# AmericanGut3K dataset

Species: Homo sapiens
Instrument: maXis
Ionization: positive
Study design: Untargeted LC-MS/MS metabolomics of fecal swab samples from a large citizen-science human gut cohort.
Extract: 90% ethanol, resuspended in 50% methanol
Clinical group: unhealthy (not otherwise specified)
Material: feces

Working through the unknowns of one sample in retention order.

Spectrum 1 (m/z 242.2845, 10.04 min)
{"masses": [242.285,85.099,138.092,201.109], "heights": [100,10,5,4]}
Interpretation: Tentative composition C16H36N+.

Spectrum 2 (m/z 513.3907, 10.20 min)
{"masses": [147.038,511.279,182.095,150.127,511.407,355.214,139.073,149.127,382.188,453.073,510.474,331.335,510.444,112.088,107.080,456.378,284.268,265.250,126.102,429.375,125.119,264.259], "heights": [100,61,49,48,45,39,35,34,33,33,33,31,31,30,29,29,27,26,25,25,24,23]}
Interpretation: Fragments with one fitting formula: 150.127 C10H16N+, 126.102 C6H12N3+.

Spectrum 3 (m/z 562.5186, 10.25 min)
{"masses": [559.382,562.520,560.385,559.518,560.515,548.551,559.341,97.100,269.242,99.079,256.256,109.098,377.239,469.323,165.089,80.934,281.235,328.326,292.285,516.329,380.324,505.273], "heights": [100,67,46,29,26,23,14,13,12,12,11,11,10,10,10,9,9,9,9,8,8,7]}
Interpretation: The ion is C36H68NO3+. This scan alone may not settle the call.

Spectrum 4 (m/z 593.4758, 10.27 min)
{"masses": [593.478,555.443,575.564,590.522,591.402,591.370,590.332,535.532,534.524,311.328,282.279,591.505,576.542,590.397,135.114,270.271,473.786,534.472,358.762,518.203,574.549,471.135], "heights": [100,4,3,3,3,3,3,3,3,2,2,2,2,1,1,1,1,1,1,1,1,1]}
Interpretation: Tentative composition C36H65O6+. This scan alone may not settle the call.

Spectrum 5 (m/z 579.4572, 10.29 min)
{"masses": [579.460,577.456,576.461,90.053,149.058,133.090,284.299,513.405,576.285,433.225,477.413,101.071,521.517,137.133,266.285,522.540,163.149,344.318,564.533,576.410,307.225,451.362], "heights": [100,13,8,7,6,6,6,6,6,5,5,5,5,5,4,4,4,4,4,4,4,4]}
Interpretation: Fragments with one fitting formula: 137.133 C10H17+, 101.071 C4H9N2O+.

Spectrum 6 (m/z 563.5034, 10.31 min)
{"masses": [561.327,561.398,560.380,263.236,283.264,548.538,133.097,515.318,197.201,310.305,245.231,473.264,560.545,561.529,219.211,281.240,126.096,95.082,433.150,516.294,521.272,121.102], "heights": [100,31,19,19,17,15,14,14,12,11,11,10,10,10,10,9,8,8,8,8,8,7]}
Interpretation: Tentative composition C36H67O4+. Much of the strong signal is not assigned to this ion.

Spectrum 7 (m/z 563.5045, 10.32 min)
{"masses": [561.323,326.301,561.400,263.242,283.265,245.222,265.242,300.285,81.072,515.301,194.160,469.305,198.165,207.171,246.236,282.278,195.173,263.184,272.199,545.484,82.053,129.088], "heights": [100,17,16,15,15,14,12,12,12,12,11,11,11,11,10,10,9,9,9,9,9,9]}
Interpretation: The ion is C36H67O4+. This scan alone may not settle the call. Much of the strong signal is not assigned to this ion.

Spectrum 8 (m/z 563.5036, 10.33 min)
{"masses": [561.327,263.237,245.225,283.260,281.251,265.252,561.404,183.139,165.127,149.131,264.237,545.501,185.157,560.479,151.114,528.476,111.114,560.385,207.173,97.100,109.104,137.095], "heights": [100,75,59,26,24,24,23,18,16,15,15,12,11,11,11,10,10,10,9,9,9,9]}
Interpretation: The ion is C36H67O4+.

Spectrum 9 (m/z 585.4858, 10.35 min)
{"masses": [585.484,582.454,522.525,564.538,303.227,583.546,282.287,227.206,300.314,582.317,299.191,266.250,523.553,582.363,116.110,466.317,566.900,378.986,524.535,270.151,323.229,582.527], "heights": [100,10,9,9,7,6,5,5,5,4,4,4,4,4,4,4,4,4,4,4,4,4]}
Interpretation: The ion is C36H66NaO4+. Another ion of the same compound would help confirm this.

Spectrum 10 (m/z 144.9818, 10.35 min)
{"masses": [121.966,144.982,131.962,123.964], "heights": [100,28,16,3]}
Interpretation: Reads as inorganic or metal-containing ion. (p = 0.80)

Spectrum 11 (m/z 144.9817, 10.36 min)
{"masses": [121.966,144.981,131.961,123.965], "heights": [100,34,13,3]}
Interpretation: Reads as inorganic or metal-containing ion. (p = 0.80)

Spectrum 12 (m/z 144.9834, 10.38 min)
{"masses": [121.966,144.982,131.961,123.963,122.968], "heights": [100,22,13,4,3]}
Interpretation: Tentative composition C5H2N2NaS+. This scan alone may not settle the call. Much of the strong signal is not assigned to this ion.

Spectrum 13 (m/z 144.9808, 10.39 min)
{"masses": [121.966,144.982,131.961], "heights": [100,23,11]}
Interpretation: Reads as inorganic or metal-containing ion. (p = 0.80)

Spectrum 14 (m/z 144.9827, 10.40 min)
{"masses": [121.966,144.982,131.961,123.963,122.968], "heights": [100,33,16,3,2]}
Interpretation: Reads as inorganic or metal-containing ion. (p = 0.80)

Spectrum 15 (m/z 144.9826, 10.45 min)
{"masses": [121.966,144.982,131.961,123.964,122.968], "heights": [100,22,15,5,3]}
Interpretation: Reads as inorganic or metal-containing ion. (p = 0.80)

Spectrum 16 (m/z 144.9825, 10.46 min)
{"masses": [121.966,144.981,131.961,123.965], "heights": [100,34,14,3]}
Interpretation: Reads as inorganic or metal-containing ion. (p = 0.80)
